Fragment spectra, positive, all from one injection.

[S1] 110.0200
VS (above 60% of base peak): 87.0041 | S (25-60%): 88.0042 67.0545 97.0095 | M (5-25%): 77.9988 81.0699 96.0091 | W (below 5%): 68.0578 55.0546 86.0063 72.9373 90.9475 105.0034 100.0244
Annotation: Probably not a sample metabolite as such: magnesium adduct ion, MgC2H4N3O+. Confidence 0.91. tR 5.1 min.

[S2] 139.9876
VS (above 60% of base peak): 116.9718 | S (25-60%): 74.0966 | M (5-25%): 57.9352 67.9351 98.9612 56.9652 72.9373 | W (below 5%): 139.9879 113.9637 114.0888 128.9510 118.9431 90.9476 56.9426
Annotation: Reads as inorganic or metal-containing ion. Confidence 0.80. tR 5.1 min.

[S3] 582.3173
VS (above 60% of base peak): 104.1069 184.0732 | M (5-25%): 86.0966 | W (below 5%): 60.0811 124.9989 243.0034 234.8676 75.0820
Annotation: Ion formula probably C30H49NO8P+. Likely class: Glycerophospholipids. Confidence 0.76. tR 5.2 min.
Peak formulas, by exact mass: 60.0811: C3H10N+; 86.0966: C5H12N+; 104.1069: C5H14NO+; 124.9989: C2H6O4P+; 184.0732: C5H15NO4P+

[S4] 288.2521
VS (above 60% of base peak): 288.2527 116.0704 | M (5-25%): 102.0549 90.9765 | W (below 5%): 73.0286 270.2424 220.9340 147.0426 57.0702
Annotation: Likely 2-(dodecylamino)-3-hydroxybutanoic acid, CCCCCCCCCCCCNC(C(=O)O)C(C)O or a close isomer (C16H33NO3, [M+H]+). Likely class: Carboxylic acids and derivatives. Confidence 0.80. tR 5.2 min.
Candidates for C16H33NO3 [M+H]+, with the chance of each: 2-(dodecylamino)-3-hydroxybutanoic acid, CCCCCCCCCCCCNC(C(=O)O)C(C)O 0.35; 3-[2-hydroxydodecyl(methyl)amino]propanoic acid, CCCCCCCCCCC(O)CN(C)CCC(=O)O 0.06; not listed 0.59
Peak formulas, by exact mass: 102.0549: C4H8NO2+; 116.0704: C5H10NO2+; 288.2527: C16H34NO3+ precursor

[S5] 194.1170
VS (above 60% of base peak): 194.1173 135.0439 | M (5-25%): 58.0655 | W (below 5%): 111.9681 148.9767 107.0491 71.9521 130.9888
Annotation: Tentatively (4-carboxyphenyl)methyl-trimethylazanium, C[N+](C)(C)Cc1ccc(C(=O)O)cc1 (C11H16NO2, [M]+). Confidence 0.57. tR 5.2 min.
Candidates for C11H16NO2 [M]+, with the chance of each: (4-carboxyphenyl)methyl-trimethylazanium, C[N+](C)(C)Cc1ccc(C(=O)O)cc1 0.57; (3-carboxyphenyl)methyl-trimethylazanium, C[N+](C)(C)Cc1cccc(C(=O)O)c1 0.06; not listed 0.37
Peak formulas, by exact mass: 58.0655: C3H8N+; 107.0491: C7H7O+; 135.0439: C8H7O2+; 194.1173: C11H16NO2+ precursor

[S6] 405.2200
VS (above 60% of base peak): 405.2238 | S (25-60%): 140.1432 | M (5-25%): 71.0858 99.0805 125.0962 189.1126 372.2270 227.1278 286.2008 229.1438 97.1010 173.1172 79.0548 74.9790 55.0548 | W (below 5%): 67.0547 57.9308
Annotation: Fragments with one fitting formula: 173.1172 C9H17O3+, 140.1432 C9H18N+, 125.0962 C8H13O+, 99.0805 C6H11O+, 97.1010 C7H13+, 79.0548 C6H7+, 71.0858 C5H11+, 67.0547 C5H7+, 55.0548 C4H7+. No confident formula. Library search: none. tR 5.2 min.

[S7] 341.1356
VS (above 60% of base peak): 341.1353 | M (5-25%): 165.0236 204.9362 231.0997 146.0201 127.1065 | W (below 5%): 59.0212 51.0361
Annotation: The ion is C18H22NaO5+. Another ion of the same compound would help confirm this. tR 5.2 min.

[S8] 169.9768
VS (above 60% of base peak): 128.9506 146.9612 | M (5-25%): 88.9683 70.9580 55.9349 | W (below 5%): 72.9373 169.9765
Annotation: Reads as inorganic or metal-containing ion. Confidence 0.80. tR 5.2 min.

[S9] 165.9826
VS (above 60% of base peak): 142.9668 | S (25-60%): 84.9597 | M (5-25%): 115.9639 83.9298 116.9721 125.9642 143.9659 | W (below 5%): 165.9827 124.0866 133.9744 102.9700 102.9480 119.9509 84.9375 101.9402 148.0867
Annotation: Reads as inorganic or metal-containing ion. Confidence 0.80. tR 5.2 min.

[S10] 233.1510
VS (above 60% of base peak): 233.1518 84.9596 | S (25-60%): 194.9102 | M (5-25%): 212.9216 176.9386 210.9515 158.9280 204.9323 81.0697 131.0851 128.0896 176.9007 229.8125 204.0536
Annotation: The ion is C13H22NaO2+. Another ion of the same compound would help confirm this. Much of the strong signal is not assigned to this ion. tR 5.2 min.

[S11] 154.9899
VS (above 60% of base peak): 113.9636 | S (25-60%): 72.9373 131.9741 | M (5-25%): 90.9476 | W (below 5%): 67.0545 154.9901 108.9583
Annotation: Reads as inorganic or metal-containing ion. Confidence 0.80. tR 5.2 min.

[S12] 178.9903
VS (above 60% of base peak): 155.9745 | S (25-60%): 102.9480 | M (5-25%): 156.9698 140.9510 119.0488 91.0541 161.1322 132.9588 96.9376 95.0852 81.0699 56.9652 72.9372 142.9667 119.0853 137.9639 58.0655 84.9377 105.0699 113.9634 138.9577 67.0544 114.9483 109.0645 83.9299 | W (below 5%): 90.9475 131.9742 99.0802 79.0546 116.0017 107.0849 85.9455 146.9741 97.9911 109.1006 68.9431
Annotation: Reads as inorganic or metal-containing ion. Confidence 0.80. tR 5.3 min.

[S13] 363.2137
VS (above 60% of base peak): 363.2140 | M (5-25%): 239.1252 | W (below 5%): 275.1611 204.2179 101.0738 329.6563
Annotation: Ion formula probably C19H32NaO5+. This scan alone may not settle the call. Confidence 0.72. tR 5.3 min.
Candidates for C19H32O5 [M+Na]+, with the chance of each: CCCC(=O)OCC1(CO)CC(=CCC(C(C)C)C(C)C)C(=O)O1 0.15; not listed 0.85
Peak formulas, by exact mass: 239.1252: C11H20NaO4+; 275.1611: C15H24NaO3+; 363.2140: C19H32NaO5+ precursor

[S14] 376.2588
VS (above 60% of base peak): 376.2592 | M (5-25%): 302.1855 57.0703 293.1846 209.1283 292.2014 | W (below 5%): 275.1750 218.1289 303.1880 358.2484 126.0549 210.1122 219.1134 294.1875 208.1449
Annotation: [M+H]+ of C21H33N3O3, probably CC(C)(C)C(=O)Nc1cc(NC(=O)C(C)(C)C)cc(NC(=O)C(C)(C)C)c1. Likely class: Benzene and substituted derivatives. Confidence 0.76. tR 5.3 min.
Candidates for C21H33N3O3 [M+H]+, with the chance of each: CC(C)(C)C(=O)Nc1cc(NC(=O)C(C)(C)C)cc(NC(=O)C(C)(C)C)c1 0.76; not listed 0.24
Peak formulas, by exact mass: 57.0703: C4H9+; 126.0549: C6H8NO2+; 209.1283: C11H17N2O2+; 210.1122: C11H16NO3+; 218.1289: C12H16N3O+; 219.1134: C12H15N2O2+; 275.1750: C16H23N2O2+; 292.2014: C16H26N3O2+; 293.1846: C16H25N2O3+; 302.1855: C17H24N3O2+; 358.2484: C21H32N3O2+; 376.2592: C21H34N3O3+ precursor

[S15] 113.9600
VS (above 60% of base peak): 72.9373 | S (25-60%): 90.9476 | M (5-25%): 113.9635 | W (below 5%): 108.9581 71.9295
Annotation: Reads as inorganic or metal-containing ion. Confidence 0.80. tR 5.4 min.

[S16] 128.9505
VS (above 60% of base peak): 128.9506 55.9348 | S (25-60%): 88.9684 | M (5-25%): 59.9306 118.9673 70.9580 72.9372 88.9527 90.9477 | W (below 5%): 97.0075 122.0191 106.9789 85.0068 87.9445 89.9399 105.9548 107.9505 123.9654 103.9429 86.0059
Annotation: Reads as inorganic or metal-containing ion. Confidence 0.80. tR 5.4 min.

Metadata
Organism or sample type: Mus musculus
MS platform: Q Exactive
Preparation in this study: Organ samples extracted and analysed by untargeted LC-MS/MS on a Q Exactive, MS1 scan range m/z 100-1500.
Sex: female
Material: heart
Dataset: ABX 3D Mouse Plates 22-28
Keywords: 3DMouse
